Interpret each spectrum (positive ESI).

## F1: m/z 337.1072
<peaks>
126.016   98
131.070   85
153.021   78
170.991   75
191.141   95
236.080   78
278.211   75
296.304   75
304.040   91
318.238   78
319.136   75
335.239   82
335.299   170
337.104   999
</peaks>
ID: Composition C18H18NaO5+; not identified further. This ion alone may not settle the call. Eluted at 4.9 min.

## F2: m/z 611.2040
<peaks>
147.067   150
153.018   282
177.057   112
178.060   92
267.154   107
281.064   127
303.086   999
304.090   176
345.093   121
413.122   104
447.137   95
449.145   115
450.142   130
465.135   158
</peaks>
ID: [M+H]+ of C28H34O15; probably Neohesperidin, COc1ccc(C2CC(=O)c3c(O)cc(OC4OC(CO)C(O)C(O)C4OC4OC(C)C(O)C(O)C4O)cc3O2)cc1O or a near isomer. Confidence 0.78. Eluted at 3.0 min.
Annotated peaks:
465.135 = C22H25O11+
447.137 = C26H23O7+
345.093 = C18H17O7+
303.086 = C16H15O6+
281.064 = C13H13O7+
267.154 = C15H23O4+
153.018 = C7H5O4+
Candidates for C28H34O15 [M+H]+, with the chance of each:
Hesperidin, COc1ccc(C2CC(=O)c3c(O)cc(OC4OC(COC5OC(C)C(O)C(O)C5O)C(O)C(O)C4O)cc3O2)cc1O 0.10
Neohesperidin, COc1ccc(C2CC(=O)c3c(O)cc(OC4OC(CO)C(O)C(O)C4OC4OC(C)C(O)C(O)C4O)cc3O2)cc1O 0.03
COc1cc(C2CC(=O)c3c(O)cc(OC4OC(CO)C(O)C(O)C4OC4OC(C)C(O)C(O)C4O)cc3O2)ccc1O 0.03
COc1ccc(C2CC(=O)c3c(O)cc(OC4OC(C)C(O)C(O)C4OC4OC(CO)C(O)C(O)C4O)cc3O2)cc1O 0.03
none of these 0.81

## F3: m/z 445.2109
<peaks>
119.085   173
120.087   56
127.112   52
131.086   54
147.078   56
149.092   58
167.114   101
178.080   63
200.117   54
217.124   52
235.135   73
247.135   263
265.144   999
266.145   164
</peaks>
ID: Ion C21H33O10+, likely [M+H]+ of C21H32O10; structure open. Confidence 0.82. Eluted at 2.4 min.
Annotated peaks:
265.144 = C15H21O4+
217.124 = C14H17O2+
147.078 = C10H11O+
131.086 = C10H11+
127.112 = C8H15O+
119.085 = C9H11+
Candidates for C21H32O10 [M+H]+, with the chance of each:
dihydrophaseic acid 4-O-glucoside, CC(C=CC1(O)C2(C)COC1(C)CC(OC1OC(CO)C(O)C(O)C1O)C2)=CC(=O)O 0.46
none of these 0.54

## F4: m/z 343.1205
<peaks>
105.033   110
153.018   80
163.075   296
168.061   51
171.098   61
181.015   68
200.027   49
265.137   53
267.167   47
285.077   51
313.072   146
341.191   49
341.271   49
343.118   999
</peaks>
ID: Tentative composition C19H19O6+. This scan alone may not settle the call. Eluted at 4.4 min.

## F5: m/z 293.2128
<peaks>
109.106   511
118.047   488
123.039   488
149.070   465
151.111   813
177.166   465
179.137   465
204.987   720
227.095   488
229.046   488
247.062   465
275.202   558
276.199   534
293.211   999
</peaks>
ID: Tentative composition C18H29O3+. This scan alone may not settle the call. Some main peaks are unassigned, so the spectrum may be mixed. Eluted at 5.7 min.

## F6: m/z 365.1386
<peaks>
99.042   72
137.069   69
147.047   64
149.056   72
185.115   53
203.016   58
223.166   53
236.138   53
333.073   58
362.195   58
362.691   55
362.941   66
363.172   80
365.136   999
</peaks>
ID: Tentative composition C20H22NaO5+. This ion alone may not settle the call. Eluted at 2.9 min.

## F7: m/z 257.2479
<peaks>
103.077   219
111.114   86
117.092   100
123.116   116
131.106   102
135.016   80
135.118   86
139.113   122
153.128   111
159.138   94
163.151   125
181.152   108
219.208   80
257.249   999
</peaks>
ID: Composition C16H33O2+; not identified further. Eluted at 1.7 min.

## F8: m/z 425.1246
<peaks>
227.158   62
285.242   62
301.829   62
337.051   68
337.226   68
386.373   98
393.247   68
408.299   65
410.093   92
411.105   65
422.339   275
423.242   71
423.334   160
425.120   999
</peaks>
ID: Composition C21H22NaO8+; not identified further. This ion alone may not settle the call. Eluted at 5.1 min.

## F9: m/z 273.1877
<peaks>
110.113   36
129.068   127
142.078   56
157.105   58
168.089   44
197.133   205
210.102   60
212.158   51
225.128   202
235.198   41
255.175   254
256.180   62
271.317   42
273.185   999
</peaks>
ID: Tentatively Galaxolidone, CC1COC(=O)c2cc3c(cc21)C(C)(C)C(C)C3(C)C (C18H24O2, [M+H]+). Confidence 0.60. Eluted at 6.2 min.
Annotated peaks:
273.185 = C18H25O2+ precursor
255.175 = C18H23O+ (H2O lost)
225.128 = C16H17O+ (C2H8O lost)
197.133 = C15H17+ (C3H8O2 lost)
129.068 = C10H9+
Candidates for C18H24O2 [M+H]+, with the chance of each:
Galaxolidone, CC1COC(=O)c2cc3c(cc21)C(C)(C)C(C)C3(C)C 0.60
none of these 0.40

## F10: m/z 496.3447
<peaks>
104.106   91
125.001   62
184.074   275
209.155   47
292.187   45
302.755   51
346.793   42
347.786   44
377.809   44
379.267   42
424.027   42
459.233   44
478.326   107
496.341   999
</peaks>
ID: Tentative composition C24H51NO7P+. Confidence 0.58. Eluted at 5.8 min.
Annotated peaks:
496.341 = C24H51NO7P+ precursor
478.326 = C24H49NO6P+ (H2O lost)
125.001 = C2H6O4P+
104.106 = C5H14NO+

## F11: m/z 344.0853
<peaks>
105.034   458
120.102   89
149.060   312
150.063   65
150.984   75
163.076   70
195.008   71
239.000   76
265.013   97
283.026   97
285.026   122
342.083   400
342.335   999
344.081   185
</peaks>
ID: Likely calcium adduct ion: CaC13H22NO5S+. Confidence 0.51. Eluted at 5.4 min.

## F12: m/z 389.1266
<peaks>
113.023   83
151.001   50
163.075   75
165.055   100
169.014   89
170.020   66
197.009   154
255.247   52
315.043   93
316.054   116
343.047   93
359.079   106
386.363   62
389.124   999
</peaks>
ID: Tentative composition C20H21O8+. Eluted at 5.1 min.

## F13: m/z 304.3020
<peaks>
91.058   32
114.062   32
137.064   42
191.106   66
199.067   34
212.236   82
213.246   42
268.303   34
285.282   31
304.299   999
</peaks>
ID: Composition C21H38N+; not identified further. Eluted at 5.6 min.

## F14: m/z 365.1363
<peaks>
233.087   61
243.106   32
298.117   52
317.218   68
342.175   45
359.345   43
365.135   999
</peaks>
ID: Tentative composition C20H22NaO5+. This ion alone may not settle the call. Eluted at 1.6 min.

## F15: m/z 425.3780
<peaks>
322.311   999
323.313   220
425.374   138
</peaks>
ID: Tentatively CCCCCCCCC=CCCCCCCCC(=O)NCCC[N+](C)(C)CC(=O)[O-] or a related isomer (C25H48N2O3, [M+H]+). Confidence 0.67. Eluted at 5.9 min.
Annotated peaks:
425.374 = C25H49N2O3+ precursor
322.311 = C21H40NO+
Candidates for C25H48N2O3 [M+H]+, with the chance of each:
CCCCCCCCC=CCCCCCCCC(=O)NCCC[N+](C)(C)CC(=O)[O-] 0.67
none of these 0.33

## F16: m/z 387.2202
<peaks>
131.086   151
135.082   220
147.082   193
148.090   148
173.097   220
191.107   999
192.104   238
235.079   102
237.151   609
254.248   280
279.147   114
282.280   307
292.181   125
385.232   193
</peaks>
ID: Tentative composition C23H31O5+. Eluted at 5.4 min.

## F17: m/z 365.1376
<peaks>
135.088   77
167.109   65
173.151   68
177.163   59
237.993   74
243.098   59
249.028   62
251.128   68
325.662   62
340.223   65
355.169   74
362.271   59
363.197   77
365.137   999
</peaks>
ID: Tentative composition C20H22NaO5+. This ion alone may not settle the call. Eluted at 4.8 min.

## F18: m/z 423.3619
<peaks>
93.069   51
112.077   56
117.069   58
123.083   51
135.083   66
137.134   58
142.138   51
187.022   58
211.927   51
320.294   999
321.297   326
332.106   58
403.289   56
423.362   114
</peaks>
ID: Tentative composition C25H47N2O3+. This scan alone may not settle the call. Confidence 0.71. Eluted at 5.6 min.
Annotated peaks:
320.294 = C21H38NO+
117.069 = C9H9+
112.077 = C6H10NO+
93.069 = C7H9+
Candidates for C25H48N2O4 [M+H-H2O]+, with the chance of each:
CCCCCCC(O)CC=CCCCCCCCC(=O)NCCC[N+](C)(C)CC(=O)[O-] 0.24
none of these 0.76

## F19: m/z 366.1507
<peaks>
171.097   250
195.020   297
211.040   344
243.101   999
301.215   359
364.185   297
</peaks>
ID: Tentative composition C16H25NNaO7+. This ion alone may not settle the call. Confidence 0.51. Eluted at 2.0 min.
Annotated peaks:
211.040 = C13H7O3+
171.097 = C7H16NaO3+

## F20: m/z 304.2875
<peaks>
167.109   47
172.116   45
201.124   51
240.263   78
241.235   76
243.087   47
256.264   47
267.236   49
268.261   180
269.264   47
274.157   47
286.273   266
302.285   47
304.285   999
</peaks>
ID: Tentative composition C17H38NO3+. Eluted at 4.9 min.

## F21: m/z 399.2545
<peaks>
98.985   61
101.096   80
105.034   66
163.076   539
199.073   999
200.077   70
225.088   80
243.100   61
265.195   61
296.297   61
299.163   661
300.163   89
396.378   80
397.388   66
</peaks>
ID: Ion C18H40O7P+, likely [M+H]+ of C18H39O7P; structure open. Confidence 0.77. Eluted at 6.1 min.
Annotated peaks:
299.163 = C12H28O6P+
243.100 = C8H20O6P+
225.088 = C8H18O5P+
163.076 = C10H11O2+
105.034 = C7H5O+
101.096 = C6H13O+
98.985 = H4O4P+

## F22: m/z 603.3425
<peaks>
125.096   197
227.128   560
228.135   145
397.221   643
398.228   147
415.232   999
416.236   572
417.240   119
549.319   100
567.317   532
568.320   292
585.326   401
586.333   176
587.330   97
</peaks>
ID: Tentative composition C30H51O12+. Eluted at 5.2 min.
Annotated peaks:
585.326 = C30H49O11+ (H2O lost)
567.317 = C30H47O10+ (2 H2O lost)
549.319 = C27H49O11+ (C3H2O lost)
415.232 = C21H35O8+
397.221 = C21H33O7+
227.128 = C12H19O4+
125.096 = C8H13O+

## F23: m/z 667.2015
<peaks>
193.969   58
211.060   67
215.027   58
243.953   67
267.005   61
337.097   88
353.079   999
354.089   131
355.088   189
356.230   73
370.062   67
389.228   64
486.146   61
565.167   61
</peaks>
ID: Tentative composition C32H36NaO14+. Confidence 0.61. Eluted at 5.4 min.
Annotated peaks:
355.088 = C12H19O12+
211.060 = C10H11O5+
Candidates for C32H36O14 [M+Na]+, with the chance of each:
CCc1cccc(CCOc2c(O)c(OC)cc(C(=O)OCC3OC(Oc4ccc(C(=O)O)cc4OC)C(O)C(O)C3O)c2O)c1 0.05
COc1cc(OC2OC(COC(C)=O)C(OC(C)=O)C(OC(C)=O)C2OC(C)=O)ccc1C(=O)Cc1ccc2c(c1)OCCCO2 (in silico) 0.04
COc1cc2c(c(OC3OC(COC(C)=O)C(OC(C)=O)C(OC(C)=O)C3OC(C)=O)c1)CCC(c1ccc(OC(C)=O)cc1)O2 0.03
none of these 0.88

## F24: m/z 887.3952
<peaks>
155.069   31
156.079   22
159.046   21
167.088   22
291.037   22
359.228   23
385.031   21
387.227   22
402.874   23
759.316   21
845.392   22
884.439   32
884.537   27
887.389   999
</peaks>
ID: Tentative composition C40H64NaO20+. This ion alone may not settle the call. Eluted at 5.3 min.

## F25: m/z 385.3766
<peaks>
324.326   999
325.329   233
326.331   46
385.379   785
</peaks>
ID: Ion C23H49N2O2+, likely [M+H]+ of C23H48N2O2; structure open. Confidence 0.72. Eluted at 6.3 min.
Annotated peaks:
385.379 = C23H49N2O2+ precursor
324.326 = C21H42NO+ (C2H7NO lost)
Candidates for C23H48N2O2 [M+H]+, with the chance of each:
N,N-dimethyl-3-(octadecanoylamino)propan-1-amine oxide, CCCCCCCCCCCCCCCCCC(=O)NCCC[N+](C)(C)[O-] 0.49
none of these 0.51

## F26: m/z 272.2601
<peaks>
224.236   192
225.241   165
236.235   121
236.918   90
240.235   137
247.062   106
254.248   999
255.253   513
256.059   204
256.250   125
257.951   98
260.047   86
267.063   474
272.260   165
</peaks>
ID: Tentative composition C16H34NO2+. Confidence 0.61. Eluted at 4.8 min.
Annotated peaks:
272.260 = C16H34NO2+ precursor
254.248 = C16H32NO+ (H2O lost)
236.235 = C16H30N+ (2 H2O lost)
224.236 = C15H30N+ (CH4O2 lost)

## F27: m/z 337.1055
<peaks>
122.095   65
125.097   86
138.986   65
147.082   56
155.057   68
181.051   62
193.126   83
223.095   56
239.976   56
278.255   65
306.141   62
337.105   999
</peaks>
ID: Tentative composition C15H17N2O7+. This scan alone may not settle the call. Confidence 0.66. Eluted at 1.4 min.
Annotated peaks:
223.095 = C12H15O4+
138.986 = C2H3O7+
125.097 = C8H13O+
122.095 = C8H12N+

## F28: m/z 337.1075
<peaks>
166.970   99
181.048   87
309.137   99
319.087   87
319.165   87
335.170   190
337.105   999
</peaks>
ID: Tentative composition C18H18NaO5+. This ion alone may not settle the call. Eluted at 2.0 min.

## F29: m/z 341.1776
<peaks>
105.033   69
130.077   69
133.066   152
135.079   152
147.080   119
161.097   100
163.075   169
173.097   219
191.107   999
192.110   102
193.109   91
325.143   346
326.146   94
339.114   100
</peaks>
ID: [M+H]+ of C21H24O4; probably Bisphenol A diglycidyl ether, CC(C)(c1ccc(OCC2CO2)cc1)c1ccc(OCC2CO2)cc1 or a near isomer. This scan alone may not settle the call. Confidence 0.74. Eluted at 5.6 min.
Annotated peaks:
325.143 = C20H21O4+ (CH4 lost)
191.107 = C12H15O2+
163.075 = C10H11O2+
161.097 = C11H13O+
147.080 = C10H11O+
135.079 = C9H11O+
133.066 = C9H9O+
105.033 = C7H5O+
Candidates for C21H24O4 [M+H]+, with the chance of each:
Bisphenol A diglycidyl ether, CC(C)(c1ccc(OCC2CO2)cc1)c1ccc(OCC2CO2)cc1 0.41
CC(C)(c1ccc(OCC2CO2)cc1)c1ccc(C2COOC2)cc1 0.06
none of these 0.53

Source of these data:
Sample origin: Homo sapiens
Acquired on: maXis
Material: skin swab
Title: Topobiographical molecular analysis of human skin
